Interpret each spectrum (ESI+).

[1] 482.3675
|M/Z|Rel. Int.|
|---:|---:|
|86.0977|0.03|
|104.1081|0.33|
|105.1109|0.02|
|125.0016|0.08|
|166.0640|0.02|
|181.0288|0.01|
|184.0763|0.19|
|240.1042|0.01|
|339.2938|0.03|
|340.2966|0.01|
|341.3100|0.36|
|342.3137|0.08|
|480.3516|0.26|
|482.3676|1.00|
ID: By mass alone: 104.1081 C5H14NO+, 86.0977 C5H12N+. Retention time: 6.5 min.

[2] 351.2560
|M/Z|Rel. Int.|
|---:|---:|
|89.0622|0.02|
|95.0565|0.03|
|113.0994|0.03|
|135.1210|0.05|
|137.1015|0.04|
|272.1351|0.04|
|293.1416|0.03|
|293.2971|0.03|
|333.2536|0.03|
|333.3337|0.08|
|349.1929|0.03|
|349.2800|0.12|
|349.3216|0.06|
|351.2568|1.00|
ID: Best ion formula, uncertain: C21H35O4+. The call may need more than this one scan. Retention time: 6.5 min.

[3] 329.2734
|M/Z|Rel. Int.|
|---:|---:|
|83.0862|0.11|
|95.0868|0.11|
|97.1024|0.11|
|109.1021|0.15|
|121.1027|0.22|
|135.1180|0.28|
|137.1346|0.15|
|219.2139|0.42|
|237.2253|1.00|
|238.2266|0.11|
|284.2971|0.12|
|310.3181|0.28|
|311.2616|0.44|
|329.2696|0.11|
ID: Mass differences fit H2O to 311.2616. By mass alone: 121.1027 C9H13+, 109.1021 C8H13+, 97.1024 C7H13+, 95.0868 C7H11+, 83.0862 C6H11+. Retention time: 6.5 min.

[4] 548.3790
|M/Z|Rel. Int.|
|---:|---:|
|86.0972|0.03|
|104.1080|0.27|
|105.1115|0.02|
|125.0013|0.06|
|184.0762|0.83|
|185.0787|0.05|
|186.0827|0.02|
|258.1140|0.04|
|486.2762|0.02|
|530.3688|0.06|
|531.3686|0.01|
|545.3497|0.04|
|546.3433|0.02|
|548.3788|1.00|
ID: Ranked ion formulas (unconfirmed): C26H55NNaO9+ (score 0.59, explains 79%). If right, neutral C26H55NO9, [M+Na]+. Under C26H55NNaO9+: peaks explained: 530.3688 C26H53NNaO8+, 184.0762 C12H10NO+, 104.1080 C5H14NO+, 86.0972 C5H12N+. Retention time: 6.5 min.

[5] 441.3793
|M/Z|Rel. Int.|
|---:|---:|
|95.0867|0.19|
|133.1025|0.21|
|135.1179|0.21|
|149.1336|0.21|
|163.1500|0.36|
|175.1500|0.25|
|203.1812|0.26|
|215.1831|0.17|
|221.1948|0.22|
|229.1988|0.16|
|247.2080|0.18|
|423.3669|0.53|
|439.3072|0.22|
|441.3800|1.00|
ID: Mass differences fit H2O to 423.3669. By mass alone: 149.1336 C11H17+, 135.1179 C10H15+, 95.0867 C7H11+. Retention time: 6.5 min.

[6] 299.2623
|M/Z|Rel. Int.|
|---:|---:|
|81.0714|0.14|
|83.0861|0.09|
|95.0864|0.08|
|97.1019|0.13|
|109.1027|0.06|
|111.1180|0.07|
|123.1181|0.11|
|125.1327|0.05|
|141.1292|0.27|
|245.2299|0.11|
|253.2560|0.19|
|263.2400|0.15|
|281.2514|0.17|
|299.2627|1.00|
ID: Mass differences fit H2O to 281.2514, 2 H2O to 263.2400, CH2O2 to 253.2560, 3 H2O to 245.2299. By mass alone: 123.1181 C9H15+, 111.1180 C8H15+, 109.1027 C8H13+, 97.1019 C7H13+, 95.0864 C7H11+, 83.0861 C6H11+, 81.0714 C6H9+. Retention time: 6.5 min.

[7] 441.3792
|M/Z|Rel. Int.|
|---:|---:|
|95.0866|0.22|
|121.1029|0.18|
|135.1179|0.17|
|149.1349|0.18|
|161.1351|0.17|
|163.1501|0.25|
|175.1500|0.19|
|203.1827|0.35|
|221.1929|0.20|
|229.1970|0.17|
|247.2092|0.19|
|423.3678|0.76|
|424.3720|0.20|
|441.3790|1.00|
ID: Mass differences fit H2O to 423.3678. By mass alone: 135.1179 C10H15+, 121.1029 C9H13+, 95.0866 C7H11+. Retention time: 6.5 min.

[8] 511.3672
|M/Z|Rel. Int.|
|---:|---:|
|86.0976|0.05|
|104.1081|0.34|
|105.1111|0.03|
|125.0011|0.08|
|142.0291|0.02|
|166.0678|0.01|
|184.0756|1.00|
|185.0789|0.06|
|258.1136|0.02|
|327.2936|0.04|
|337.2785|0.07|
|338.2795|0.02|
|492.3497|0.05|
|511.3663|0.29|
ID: By mass alone: 104.1081 C5H14NO+, 86.0976 C5H12N+. Retention time: 6.5 min.

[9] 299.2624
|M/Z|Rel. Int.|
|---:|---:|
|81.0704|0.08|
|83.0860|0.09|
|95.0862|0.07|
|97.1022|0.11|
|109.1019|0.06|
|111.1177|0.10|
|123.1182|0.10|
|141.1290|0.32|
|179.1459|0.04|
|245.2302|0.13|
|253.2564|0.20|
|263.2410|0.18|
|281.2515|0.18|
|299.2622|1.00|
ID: Mass differences fit H2O to 281.2515, 2 H2O to 263.2410, CH2O2 to 253.2564, 3 H2O to 245.2302. By mass alone: 141.1290 C9H17O+, 123.1182 C9H15+, 97.1022 C7H13+, 95.0862 C7H11+, 83.0860 C6H11+, 81.0704 C6H9+. Retention time: 6.5 min.

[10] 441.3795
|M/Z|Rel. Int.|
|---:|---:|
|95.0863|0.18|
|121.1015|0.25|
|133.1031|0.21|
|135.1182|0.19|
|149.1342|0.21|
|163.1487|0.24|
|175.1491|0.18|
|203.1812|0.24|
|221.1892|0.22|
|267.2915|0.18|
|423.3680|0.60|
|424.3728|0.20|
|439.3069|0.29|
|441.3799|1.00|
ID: Mass differences fit H2O to 423.3680. By mass alone: 163.1487 C12H19+, 149.1342 C11H17+, 135.1182 C10H15+, 121.1015 C9H13+, 95.0863 C7H11+. Retention time: 6.5 min.

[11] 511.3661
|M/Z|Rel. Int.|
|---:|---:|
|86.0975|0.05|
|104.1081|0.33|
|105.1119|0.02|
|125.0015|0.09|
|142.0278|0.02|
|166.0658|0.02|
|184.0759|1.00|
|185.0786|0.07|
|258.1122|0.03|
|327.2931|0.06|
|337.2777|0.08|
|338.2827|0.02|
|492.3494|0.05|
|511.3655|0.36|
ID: By mass alone: 104.1081 C5H14NO+, 86.0975 C5H12N+. Ranked ion formulas (unconfirmed): C30H47N4O3+ (score 0.16, explains 87%). Retention time: 6.5 min.

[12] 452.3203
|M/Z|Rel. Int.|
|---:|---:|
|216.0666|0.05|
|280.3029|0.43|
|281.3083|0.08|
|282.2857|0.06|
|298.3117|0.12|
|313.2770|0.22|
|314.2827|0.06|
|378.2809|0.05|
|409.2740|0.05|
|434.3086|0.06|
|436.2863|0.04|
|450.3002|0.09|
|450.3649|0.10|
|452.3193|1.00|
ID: Mass differences fit H2O to 434.3086. Ranked ion formulas (unconfirmed): C26H46NO3S+ (score 0.60, explains 79%); C29H42NO3+ (score 0.40, explains 82%). If right, neutral C26H45NO3S, [M+H]+. Under C26H46NO3S+: fragments: 436.2863 C25H42NO3S+, 434.3086 C26H44NO2S+, 409.2740 C24H41O3S+, 378.2809 C23H40NOS+, 298.3117 C19H40NO+, 280.3029 C19H38N+. Retention time: 6.5 min.

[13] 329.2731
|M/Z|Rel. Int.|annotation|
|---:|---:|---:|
|81.0697|0.17|C6H9+|
|83.0866|0.18|C6H11+|
|95.0854|0.08|C7H11+|
|109.1018|0.14|C8H13+|
|121.1028|0.24|C9H13+|
|123.1189|0.14||
|135.1181|0.12|C10H15+|
|149.1347|0.13||
|219.2129|0.52|C16H27+|
|237.2236|1.00|C16H29O+ loss of C3H8O3|
|238.2280|0.16||
|311.2614|0.58|C19H35O3+ loss of H2O|
|312.2658|0.09||
|329.2747|0.13||
ID: Likely the lipid MG 16:1 (C19H36O4, [M+H]+). Retention time: 6.5 min.

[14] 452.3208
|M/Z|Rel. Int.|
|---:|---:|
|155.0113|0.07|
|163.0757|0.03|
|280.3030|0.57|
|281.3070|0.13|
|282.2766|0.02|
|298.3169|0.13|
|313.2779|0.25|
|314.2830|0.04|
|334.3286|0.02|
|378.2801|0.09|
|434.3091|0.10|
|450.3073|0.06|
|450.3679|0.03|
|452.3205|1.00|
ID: Mass differences fit H2O to 434.3091. Ranked ion formulas (unconfirmed): C26H46NO3S+ (score 0.73, explains 74%). If right, neutral C26H45NO3S, [M+H]+. Under C26H46NO3S+: main product ions: 434.3091 C26H44NO2S+, 378.2801 C23H40NOS+, 282.2766 C18H36NO+, 280.3030 C19H38N+, 163.0757 C10H11O2+. Retention time: 6.6 min.

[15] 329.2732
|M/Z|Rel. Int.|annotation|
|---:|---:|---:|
|83.0844|0.10|C6H11+|
|109.1023|0.14|C8H13+|
|121.1010|0.21|C9H13+|
|123.1153|0.23|C9H15+|
|135.1168|0.13|C10H15+|
|171.1382|0.12|C10H19O2+|
|219.2156|0.54||
|220.2149|0.19||
|237.2232|1.00|C16H29O+ loss of C3H8O3|
|238.2300|0.33||
|255.2361|0.13||
|311.2628|0.54||
|312.3304|0.11||
|329.2720|0.12|C19H37O4+ precursor|
ID: Likely the lipid MG 16:1 (C19H36O4, [M+H]+). Retention time: 6.6 min.

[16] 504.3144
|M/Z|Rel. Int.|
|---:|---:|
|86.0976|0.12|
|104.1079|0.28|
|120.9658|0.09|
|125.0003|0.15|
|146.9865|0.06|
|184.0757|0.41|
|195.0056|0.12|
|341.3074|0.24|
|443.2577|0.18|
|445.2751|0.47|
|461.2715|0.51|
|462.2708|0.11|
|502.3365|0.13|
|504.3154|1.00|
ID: By mass alone: 104.1079 C5H14NO+, 86.0976 C5H12N+. Retention time: 6.6 min.

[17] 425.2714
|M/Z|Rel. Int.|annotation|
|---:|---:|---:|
|83.0857|0.04|C6H11+|
|85.0297|0.51|C4H5O2+|
|97.0645|0.01||
|125.0966|0.02||
|144.1059|0.05||
|228.9830|0.02||
|265.2574|0.02||
|307.3133|0.01||
|309.2824|0.22||
|367.2925|0.04||
|379.3388|0.02||
|423.3201|0.03||
|423.3657|0.11||
|425.2724|1.00|C27H37O4+ precursor|
ID: Best ion formula, uncertain: C27H37O4+. This scan alone may not settle the call. Retention time: 6.6 min.

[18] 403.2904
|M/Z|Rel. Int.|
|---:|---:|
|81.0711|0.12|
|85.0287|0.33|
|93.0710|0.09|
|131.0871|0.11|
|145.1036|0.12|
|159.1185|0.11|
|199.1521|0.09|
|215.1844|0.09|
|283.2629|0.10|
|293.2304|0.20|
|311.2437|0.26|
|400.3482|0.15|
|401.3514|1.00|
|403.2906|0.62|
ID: By mass alone: 93.0710 C7H9+, 85.0287 C4H5O2+, 81.0711 C6H9+. Retention time: 6.6 min.

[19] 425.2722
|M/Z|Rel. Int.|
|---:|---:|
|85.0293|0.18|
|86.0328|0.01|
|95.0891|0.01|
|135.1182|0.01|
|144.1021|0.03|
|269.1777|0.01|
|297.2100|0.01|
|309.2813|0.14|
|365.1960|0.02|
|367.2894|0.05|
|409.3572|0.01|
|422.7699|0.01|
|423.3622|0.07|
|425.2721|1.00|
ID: Best ion formula, uncertain: C27H37O4+. This scan alone may not settle the call. Retention time: 6.6 min.

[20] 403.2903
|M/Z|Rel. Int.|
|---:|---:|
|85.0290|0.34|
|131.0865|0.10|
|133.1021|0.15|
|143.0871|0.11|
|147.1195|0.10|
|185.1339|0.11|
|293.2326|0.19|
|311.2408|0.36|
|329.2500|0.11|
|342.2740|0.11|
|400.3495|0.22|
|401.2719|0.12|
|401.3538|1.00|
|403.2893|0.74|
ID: By mass alone: 85.0290 C4H5O2+. Retention time: 6.6 min.

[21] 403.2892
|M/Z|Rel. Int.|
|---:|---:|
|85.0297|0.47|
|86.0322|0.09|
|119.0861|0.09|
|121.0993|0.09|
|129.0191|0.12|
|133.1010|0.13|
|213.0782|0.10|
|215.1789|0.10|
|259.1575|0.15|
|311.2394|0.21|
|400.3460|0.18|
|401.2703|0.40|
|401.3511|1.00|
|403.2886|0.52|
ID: Best ion formula, uncertain: C25H39O4+. This scan alone may not settle the call. Retention time: 6.6 min.

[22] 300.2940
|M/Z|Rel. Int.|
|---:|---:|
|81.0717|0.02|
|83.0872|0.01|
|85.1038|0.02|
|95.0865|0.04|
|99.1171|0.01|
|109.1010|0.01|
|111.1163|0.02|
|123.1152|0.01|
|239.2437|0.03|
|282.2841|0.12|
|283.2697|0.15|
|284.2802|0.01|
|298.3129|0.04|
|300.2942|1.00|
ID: Mass differences fit H2O to 282.2841. By mass alone: 99.1171 C7H15+, 95.0865 C7H11+, 83.0872 C6H11+. Retention time: 6.6 min.

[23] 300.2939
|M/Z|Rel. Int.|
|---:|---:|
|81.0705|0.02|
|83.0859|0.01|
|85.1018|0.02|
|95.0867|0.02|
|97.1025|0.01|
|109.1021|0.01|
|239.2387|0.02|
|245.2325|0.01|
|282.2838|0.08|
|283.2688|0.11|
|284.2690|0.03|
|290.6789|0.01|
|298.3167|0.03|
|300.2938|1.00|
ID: Mass differences fit NH3 to 283.2688, H2O to 282.2838. By mass alone: 97.1025 C7H13+, 95.0867 C7H11+, 85.1018 C6H13+, 83.0859 C6H11+, 81.0705 C6H9+. Retention time: 6.6 min.

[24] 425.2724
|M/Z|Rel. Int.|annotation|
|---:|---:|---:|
|81.0723|0.01||
|83.0876|0.01||
|85.0290|0.20|C4H5O2+|
|86.0324|0.01||
|95.0865|0.01|C7H11+|
|121.1026|0.01||
|144.1021|0.01||
|307.3157|0.01||
|309.2826|0.10||
|367.2877|0.02||
|379.3295|0.01||
|423.3109|0.01||
|423.3647|0.02||
|425.2720|1.00|C27H37O4+ precursor|
ID: Best ion formula, uncertain: C27H37O4+. This scan alone may not settle the call. Retention time: 6.6 min.

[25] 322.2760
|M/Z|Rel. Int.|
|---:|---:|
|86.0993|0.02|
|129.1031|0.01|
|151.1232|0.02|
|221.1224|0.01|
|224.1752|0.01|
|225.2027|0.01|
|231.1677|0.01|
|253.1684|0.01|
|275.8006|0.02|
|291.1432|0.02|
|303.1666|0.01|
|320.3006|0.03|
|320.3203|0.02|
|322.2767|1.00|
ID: Best ion formula, uncertain: C20H36NO2+. This scan alone may not settle the call. Retention time: 6.6 min.

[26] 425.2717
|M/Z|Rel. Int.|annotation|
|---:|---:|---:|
|85.0290|0.05|C4H5O2+|
|144.1042|0.01||
|309.2831|0.02||
|367.2921|0.01||
|423.3620|0.01||
|425.2719|1.00|C27H37O4+ precursor|
ID: Best ion formula, uncertain: C27H37O4+. This scan alone may not settle the call. Retention time: 6.6 min.

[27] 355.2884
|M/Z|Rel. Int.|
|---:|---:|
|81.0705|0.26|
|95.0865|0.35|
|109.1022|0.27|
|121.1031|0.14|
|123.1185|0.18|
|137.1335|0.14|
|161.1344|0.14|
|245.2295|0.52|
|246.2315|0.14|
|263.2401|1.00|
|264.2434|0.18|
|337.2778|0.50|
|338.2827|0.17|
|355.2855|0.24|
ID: Ion formula C21H39O4+; adduct and structure open. Retention time: 6.7 min.

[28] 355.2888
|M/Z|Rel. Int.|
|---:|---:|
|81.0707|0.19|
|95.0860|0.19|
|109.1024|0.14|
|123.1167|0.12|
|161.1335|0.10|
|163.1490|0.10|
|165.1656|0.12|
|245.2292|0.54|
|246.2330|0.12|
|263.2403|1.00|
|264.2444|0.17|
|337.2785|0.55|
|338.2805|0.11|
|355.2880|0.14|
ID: Ion formula C21H39O4+; adduct and structure open. Retention time: 6.7 min.

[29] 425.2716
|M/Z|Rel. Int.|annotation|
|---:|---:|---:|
|83.0861|0.01|C6H11+|
|85.0296|0.19|C4H5O2+|
|95.0840|0.01||
|97.1035|0.01||
|121.1010|0.01|C9H13+|
|135.1158|0.01|C10H15+|
|144.1014|0.01||
|265.2546|0.01||
|309.2827|0.04||
|310.2957|0.01||
|367.2873|0.02||
|423.3626|0.04||
|423.4019|0.01||
|425.2709|1.00|C27H37O4+ precursor|
ID: Best ion formula, uncertain: C27H37O4+. This scan alone may not settle the call. Retention time: 6.7 min.

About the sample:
Organism: Homo sapiens
Instrument: impact
Study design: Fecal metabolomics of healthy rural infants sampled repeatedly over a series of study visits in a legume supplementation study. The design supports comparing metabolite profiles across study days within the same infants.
Clinical group: healthy
Method: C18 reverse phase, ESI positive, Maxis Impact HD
Extract: ethanol-water (9:1)
Material: feces
Time: day 2
Dataset: Malawi Legume Study
